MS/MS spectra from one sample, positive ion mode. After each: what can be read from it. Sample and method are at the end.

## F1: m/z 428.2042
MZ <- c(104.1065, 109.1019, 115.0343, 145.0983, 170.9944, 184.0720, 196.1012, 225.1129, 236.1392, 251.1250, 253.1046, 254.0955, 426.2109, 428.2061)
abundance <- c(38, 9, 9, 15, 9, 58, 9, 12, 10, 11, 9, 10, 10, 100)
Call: Small ions: 109.1019 C8H13+, 104.1065 C5H14NO+. It comes off at 177 s.

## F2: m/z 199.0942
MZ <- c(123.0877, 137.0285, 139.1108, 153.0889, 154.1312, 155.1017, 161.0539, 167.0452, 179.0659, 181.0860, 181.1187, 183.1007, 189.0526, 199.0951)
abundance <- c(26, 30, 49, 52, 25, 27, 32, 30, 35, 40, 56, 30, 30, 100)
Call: Ion formula probably C8H16NaO4+. This ion alone may not settle the call. It comes off at 177 s.

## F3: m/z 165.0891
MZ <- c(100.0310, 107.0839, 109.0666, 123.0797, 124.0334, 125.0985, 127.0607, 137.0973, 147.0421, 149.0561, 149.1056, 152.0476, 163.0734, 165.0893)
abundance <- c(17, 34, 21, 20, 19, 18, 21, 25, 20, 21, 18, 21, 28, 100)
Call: C8H14NaO2+; most likely C8H14O2 as [M+Na]+. No structure assigned. It comes off at 179 s.

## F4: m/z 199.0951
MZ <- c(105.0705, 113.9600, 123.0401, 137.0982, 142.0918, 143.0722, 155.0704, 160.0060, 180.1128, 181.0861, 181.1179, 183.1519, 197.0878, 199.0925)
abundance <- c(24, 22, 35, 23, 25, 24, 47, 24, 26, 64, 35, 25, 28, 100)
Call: No annotation. It comes off at 179 s.

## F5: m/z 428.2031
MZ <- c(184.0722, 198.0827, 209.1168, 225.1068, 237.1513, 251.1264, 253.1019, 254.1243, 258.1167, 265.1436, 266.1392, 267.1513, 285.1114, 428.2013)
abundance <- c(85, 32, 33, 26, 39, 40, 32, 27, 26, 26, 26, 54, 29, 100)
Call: No annotation. It comes off at 179 s.

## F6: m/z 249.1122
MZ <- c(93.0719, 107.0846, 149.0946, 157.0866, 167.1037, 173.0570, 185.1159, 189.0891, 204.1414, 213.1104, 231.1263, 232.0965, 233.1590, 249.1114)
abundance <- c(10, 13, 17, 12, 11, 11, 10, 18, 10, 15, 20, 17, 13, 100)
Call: Ion formula probably C14H17O4+. It comes off at 180 s.

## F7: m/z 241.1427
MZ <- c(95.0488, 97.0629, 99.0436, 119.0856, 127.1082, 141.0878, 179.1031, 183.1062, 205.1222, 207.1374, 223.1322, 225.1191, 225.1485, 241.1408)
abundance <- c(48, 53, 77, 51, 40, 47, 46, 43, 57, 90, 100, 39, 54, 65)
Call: Neutral losses: H2O to 223.1322, 2 H2O to 205.1222. Small ions: 119.0856 C9H11+. It comes off at 180 s.

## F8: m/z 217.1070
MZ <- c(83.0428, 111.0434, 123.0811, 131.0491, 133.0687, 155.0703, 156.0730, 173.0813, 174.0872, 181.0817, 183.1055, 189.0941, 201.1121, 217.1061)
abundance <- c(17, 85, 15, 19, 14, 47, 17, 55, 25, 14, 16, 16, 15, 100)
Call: Ion formula probably C10H17O5+. A better scan would help confirm this. It comes off at 180 s.

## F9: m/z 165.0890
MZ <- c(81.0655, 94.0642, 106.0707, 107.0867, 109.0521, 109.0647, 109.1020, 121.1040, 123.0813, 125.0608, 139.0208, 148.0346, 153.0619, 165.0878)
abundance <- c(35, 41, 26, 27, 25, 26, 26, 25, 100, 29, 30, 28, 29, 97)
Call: Ion formula probably C8H14NaO2+. A better scan would help confirm this. It comes off at 180 s.

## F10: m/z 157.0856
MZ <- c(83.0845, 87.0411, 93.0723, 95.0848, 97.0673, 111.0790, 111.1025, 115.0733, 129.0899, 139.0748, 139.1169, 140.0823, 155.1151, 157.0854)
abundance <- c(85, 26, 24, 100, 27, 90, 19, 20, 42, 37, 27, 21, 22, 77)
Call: The ion is C8H13O3+. It comes off at 181 s.

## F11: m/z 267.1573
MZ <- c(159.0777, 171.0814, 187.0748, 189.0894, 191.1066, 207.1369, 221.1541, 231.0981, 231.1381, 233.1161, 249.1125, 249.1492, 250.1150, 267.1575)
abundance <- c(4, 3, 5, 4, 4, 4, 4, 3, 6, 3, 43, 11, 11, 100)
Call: Ion formula probably C13H24NaO4+. It comes off at 181 s.

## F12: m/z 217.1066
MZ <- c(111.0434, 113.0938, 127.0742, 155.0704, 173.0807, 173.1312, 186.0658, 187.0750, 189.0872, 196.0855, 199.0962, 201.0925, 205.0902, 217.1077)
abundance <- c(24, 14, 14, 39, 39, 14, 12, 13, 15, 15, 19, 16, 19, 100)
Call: Ion formula probably C10H17O5+. A better scan would help confirm this. It comes off at 182 s.

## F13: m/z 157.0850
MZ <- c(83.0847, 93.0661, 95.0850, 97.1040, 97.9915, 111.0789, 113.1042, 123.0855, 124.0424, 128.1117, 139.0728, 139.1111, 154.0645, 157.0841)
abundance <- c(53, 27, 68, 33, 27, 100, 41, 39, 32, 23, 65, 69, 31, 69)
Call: Neutral losses: CH2O2 to 111.0789, C2H2O3 to 83.0847. Small ions: 95.0850 C7H11+, 83.0847 C6H11+. It comes off at 182 s.

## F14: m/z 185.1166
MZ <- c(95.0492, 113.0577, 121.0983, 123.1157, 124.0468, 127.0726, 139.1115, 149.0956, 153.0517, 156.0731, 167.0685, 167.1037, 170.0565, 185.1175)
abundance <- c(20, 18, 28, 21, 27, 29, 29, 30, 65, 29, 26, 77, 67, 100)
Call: The ion is C10H17O3+. A better scan would help confirm this. Much of the strong signal is not assigned to this ion. It comes off at 183 s.

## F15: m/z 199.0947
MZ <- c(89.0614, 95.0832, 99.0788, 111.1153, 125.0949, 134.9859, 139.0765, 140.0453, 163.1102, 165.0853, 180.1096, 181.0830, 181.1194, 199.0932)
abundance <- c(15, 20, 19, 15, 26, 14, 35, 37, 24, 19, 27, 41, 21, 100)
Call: Ion formula probably C8H16NaO4+. This ion alone may not settle the call. It comes off at 183 s.

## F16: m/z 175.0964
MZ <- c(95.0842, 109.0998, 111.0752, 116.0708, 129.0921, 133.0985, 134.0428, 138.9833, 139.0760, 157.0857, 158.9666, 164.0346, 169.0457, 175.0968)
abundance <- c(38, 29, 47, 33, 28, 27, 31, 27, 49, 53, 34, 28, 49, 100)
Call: C8H15O4+; most likely C8H14O4 as [M+H]+. No structure assigned. Much of the strong signal is not assigned to this ion. It comes off at 184 s.

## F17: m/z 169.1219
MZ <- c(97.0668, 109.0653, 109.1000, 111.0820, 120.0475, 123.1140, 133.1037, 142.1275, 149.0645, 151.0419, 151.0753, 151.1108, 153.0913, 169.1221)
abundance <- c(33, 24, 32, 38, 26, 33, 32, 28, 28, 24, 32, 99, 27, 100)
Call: C10H17O2+; most likely C10H16O2 as [M+H]+. No structure assigned. It comes off at 184 s.

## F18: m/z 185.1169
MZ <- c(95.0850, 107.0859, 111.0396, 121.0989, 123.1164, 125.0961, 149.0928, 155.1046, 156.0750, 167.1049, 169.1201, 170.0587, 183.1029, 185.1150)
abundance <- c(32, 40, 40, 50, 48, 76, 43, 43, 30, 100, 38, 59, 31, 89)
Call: Neutral losses: C2H4O2 to 125.0961. Small ions: 123.1164 C9H15+, 107.0859 C8H11+, 95.0850 C7H11+. It comes off at 185 s.

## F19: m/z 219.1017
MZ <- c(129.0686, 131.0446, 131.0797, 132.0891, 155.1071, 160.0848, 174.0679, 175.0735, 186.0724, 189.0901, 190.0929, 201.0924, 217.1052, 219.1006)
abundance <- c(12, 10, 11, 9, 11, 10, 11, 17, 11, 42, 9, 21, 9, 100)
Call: The ion is C13H15O3+. It comes off at 185 s.

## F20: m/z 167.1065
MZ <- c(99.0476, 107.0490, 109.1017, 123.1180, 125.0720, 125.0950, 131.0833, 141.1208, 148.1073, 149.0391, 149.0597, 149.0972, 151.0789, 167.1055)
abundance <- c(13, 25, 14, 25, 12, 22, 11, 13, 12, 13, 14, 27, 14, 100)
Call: The ion is C10H15O2+. It comes off at 186 s.

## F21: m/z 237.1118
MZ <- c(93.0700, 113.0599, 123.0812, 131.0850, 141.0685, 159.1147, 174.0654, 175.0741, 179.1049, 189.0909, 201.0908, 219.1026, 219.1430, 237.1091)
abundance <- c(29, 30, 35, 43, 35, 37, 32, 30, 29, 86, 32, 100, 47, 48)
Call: The ion is C13H17O4+. It comes off at 186 s.

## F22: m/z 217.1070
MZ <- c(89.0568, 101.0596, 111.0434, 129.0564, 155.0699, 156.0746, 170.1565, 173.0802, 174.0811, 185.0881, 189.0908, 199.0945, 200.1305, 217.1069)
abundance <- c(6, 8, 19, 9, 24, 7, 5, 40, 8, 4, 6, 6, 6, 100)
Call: [M+Na]+ of C9H14N4O; best candidate, uncertain: Azimexon, CC(C)(N1CC1C#N)N1CC1C(N)=O. It comes off at 187 s.

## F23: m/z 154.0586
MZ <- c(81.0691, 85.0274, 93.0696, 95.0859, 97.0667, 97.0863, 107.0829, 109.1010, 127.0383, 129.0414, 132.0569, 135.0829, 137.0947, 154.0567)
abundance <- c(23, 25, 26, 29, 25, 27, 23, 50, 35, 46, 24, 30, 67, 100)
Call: No confident match or formula. It comes off at 187 s.

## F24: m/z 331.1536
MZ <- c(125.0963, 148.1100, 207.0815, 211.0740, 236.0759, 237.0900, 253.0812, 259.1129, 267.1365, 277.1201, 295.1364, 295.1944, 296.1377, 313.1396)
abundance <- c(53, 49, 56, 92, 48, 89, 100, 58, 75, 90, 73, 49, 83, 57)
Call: C19H23O5+; most likely C19H22O5 as [M+H]+. No structure assigned. Much of the strong signal is not assigned to this ion. It comes off at 187 s.

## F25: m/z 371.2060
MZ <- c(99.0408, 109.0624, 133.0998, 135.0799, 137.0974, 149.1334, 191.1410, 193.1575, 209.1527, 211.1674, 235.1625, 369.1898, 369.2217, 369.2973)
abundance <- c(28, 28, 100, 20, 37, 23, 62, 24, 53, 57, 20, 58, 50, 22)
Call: The ion is C19H31O7+. A better scan would help confirm this. It comes off at 188 s.

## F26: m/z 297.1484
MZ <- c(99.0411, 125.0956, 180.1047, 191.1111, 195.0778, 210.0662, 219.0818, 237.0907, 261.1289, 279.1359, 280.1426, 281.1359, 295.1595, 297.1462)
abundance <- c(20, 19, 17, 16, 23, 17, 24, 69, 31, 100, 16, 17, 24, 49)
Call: Ion formula probably C19H21O3+. It comes off at 188 s.

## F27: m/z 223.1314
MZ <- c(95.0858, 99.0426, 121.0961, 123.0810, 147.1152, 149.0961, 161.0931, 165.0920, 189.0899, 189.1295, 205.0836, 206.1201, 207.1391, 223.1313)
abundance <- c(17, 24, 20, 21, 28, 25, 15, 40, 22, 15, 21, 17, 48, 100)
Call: Small ions: 165.0920 C10H13O2+, 95.0858 C7H11+. It comes off at 189 s.

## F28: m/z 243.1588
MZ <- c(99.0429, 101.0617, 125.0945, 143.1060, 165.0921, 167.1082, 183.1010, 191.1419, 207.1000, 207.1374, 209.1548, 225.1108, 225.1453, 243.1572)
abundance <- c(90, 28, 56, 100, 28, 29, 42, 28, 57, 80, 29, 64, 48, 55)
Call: Neutral losses: 2 H2O to 207.1374. It comes off at 190 s.

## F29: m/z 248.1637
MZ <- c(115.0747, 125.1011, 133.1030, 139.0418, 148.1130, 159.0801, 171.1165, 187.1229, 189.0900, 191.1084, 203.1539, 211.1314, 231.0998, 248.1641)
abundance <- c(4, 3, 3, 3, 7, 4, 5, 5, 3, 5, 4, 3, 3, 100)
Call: Ion formula probably C15H22NO2+. It comes off at 190 s.

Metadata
Listed for the study as a whole: Homo sapiens, environmental samples
MS platform: maXis
Preparation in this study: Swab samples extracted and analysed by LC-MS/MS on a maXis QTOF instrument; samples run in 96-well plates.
Material: house floor surface
Study: Amazon skin and environmental samples
